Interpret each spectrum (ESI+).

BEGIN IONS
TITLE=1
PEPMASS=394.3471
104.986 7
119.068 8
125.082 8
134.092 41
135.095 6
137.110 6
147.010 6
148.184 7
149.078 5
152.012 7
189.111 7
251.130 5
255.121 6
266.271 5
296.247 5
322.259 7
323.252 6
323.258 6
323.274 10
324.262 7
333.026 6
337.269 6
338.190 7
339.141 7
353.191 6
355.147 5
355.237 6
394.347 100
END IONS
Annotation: Composition C28H44N+; not identified further. A better scan would help confirm this. Retention time: 636 s.

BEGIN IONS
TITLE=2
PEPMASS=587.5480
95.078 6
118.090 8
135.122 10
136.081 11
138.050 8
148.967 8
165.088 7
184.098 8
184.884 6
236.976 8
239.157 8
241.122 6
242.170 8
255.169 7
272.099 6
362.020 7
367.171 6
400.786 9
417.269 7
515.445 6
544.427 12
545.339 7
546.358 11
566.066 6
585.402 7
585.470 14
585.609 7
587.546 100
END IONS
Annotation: Ion formula probably C36H72N2NaO2+. Another ion of the same compound would help confirm this. Retention time: 639 s.

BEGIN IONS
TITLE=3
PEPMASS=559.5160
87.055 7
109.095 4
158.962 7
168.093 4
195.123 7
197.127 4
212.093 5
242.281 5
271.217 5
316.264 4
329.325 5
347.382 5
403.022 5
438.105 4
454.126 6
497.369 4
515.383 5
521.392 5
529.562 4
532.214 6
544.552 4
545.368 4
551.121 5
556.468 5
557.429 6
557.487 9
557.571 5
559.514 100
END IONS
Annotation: Ion formula probably C34H68N2NaO2+. Another ion of the same compound would help confirm this. Retention time: 646 s.

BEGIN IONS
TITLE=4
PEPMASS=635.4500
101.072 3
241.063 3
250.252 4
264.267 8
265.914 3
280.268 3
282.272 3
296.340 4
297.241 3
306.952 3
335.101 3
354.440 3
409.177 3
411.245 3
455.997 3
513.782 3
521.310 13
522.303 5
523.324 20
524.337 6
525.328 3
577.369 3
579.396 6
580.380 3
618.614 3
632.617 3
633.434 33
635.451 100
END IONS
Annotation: Ion formula probably C35H64NaO8+. Another ion of the same compound would help confirm this. Retention time: 652 s.

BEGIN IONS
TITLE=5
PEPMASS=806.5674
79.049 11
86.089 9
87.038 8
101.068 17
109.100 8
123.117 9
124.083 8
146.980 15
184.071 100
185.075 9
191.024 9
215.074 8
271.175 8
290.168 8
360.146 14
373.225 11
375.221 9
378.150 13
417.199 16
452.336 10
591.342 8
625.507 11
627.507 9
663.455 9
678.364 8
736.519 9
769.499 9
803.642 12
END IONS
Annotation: Probably PC 38:6, C46H80NO8P, as [M+H]+. Retention time: 656 s.
Peaks:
  109.100 C8H13+
  123.117 C9H15+
  452.336 C26H46NO5+
  591.342 C33H52O7P+

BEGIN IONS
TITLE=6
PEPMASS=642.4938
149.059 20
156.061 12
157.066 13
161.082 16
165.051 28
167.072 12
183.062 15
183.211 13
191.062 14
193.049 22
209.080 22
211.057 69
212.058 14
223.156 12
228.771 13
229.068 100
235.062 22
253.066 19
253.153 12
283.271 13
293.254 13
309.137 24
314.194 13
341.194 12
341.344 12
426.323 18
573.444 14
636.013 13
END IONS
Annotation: Ion formula probably C36H68NO8+. A better scan would help confirm this. Retention time: 661 s.

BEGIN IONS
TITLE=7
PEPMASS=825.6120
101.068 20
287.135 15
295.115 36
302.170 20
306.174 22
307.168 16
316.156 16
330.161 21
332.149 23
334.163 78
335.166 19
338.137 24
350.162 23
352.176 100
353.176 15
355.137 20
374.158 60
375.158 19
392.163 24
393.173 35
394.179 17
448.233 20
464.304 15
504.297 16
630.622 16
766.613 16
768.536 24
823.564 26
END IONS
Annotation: Ion formula probably C46H86N2O8P+. Another ion of the same compound would help confirm this. Retention time: 665 s.
Peaks:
  287.135 C9H24N2O6P+
  302.170 C11H29NO6P+
  332.149 C18H22NO5+

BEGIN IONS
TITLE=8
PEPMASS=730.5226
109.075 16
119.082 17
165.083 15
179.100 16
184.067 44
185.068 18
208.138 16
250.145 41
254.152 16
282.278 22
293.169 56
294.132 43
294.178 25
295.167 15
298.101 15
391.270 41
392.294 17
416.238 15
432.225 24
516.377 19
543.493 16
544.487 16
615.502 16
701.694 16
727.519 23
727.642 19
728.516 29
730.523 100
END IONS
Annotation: Ion formula probably C44H68N5O4+. A better scan would help confirm this. Retention time: 673 s.
Peaks:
  109.075 C6H9N2+
  119.082 C4H11N2O2+
  250.145 C14H20NO3+
  254.152 C17H20NO+
  282.278 C18H36NO+
  294.132 C16H16N5O+
  294.178 C15H24N3O3+
  391.270 C21H35N4O3+
  392.294 C27H38NO+
  432.225 C26H30N3O3+
  544.487 C39H62N+

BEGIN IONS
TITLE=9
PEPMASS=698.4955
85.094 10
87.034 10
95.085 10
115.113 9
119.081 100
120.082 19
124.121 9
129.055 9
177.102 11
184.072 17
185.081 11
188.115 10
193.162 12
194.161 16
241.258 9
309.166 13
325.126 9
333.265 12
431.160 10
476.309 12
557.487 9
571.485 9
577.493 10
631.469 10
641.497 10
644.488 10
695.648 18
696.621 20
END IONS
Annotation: Low-mass fragments fit 115.113 C7H15O+, 95.085 C7H11+. Retention time: 673 s.

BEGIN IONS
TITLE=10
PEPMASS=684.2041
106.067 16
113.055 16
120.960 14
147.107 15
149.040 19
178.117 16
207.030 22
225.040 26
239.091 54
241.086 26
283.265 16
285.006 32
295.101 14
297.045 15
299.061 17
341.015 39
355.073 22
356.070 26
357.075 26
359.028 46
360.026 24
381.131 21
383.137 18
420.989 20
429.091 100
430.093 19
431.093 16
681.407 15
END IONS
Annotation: Likely siloxane background ion. A better scan would help confirm this. Retention time: 674 s.

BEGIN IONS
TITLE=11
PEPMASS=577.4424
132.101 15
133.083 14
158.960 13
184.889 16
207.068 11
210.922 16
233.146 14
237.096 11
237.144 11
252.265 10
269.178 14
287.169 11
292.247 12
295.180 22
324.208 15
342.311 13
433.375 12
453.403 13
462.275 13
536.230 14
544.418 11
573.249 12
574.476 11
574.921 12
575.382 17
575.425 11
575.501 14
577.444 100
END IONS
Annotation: Ion formula probably C35H61O6+. A better scan would help confirm this. Some main peaks are unassigned, so the spectrum may be mixed. Retention time: 678 s.

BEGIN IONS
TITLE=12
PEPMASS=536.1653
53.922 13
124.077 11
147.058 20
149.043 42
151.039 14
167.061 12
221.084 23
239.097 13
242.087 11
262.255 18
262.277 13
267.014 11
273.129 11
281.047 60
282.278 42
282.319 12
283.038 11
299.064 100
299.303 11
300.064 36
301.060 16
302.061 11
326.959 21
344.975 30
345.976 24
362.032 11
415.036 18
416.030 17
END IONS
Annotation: Likely siloxane background ion. A better scan would help confirm this. Retention time: 689 s.

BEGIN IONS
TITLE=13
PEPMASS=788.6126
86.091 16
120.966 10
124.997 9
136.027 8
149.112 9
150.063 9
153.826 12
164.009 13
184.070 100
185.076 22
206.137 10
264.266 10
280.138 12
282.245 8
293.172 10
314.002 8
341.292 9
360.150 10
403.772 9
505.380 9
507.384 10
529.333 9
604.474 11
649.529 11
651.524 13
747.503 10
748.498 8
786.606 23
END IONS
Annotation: Ion formula probably C44H87NO8P+. Retention time: 690 s.

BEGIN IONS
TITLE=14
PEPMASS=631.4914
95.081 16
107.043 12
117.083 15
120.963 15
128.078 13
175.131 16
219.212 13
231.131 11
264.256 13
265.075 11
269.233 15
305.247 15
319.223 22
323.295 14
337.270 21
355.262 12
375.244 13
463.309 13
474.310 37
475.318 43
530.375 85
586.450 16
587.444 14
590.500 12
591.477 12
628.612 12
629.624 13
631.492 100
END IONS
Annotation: Ion formula probably C39H67O6+. A better scan would help confirm this. Some main peaks are unassigned, so the spectrum may be mixed. Retention time: 707 s.

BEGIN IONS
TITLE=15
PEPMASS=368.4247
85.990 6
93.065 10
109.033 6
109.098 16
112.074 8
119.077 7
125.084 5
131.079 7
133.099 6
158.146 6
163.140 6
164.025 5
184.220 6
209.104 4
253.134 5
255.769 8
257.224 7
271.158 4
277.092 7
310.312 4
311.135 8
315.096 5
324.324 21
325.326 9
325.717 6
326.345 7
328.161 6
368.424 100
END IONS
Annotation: Ion formula probably C25H54N+. Retention time: 708 s.

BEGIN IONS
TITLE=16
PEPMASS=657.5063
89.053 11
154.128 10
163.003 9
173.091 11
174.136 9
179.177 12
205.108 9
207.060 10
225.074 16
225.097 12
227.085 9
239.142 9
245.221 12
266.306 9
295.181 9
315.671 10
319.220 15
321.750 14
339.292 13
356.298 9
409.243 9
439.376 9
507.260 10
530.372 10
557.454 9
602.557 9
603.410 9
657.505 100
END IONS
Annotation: Ion formula probably C39H70NaO6+. Another ion of the same compound would help confirm this. Retention time: 708 s.

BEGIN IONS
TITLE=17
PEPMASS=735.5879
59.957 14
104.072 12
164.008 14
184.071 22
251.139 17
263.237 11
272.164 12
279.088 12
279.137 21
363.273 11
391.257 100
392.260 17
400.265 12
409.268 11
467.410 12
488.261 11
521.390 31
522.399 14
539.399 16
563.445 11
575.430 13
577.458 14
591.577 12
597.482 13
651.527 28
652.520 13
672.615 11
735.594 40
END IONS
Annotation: Candidate ion formulas, none certain: C43H79N2O7+ (score 0.10, explains 91%). Low-mass fragments fit 104.072 C4H10NO2+. Retention time: 710 s.

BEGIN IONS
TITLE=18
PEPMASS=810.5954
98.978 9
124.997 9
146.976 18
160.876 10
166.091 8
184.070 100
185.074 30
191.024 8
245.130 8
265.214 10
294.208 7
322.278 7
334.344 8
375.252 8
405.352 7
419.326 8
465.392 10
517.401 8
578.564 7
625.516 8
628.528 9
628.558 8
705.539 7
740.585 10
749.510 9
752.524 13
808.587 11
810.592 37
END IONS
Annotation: Ion formula probably C46H85NO8P+. Retention time: 711 s.

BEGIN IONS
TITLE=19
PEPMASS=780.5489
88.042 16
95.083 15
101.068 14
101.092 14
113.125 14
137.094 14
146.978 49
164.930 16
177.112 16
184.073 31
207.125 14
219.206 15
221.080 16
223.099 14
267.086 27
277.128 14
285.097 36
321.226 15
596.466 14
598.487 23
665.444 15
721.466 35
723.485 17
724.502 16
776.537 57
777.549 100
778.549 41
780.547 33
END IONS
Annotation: Ion formula probably C42H80NNaO8P+. A better scan would help confirm this. Retention time: 722 s.

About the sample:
Species named by the depositors: Homo sapiens
Mass spectrometer: maXis
Preparation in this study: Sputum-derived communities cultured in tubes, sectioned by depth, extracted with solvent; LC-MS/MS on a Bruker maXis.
Sample metadata: material: sputum culture section
Study: 3D WinCF Tubes
Repository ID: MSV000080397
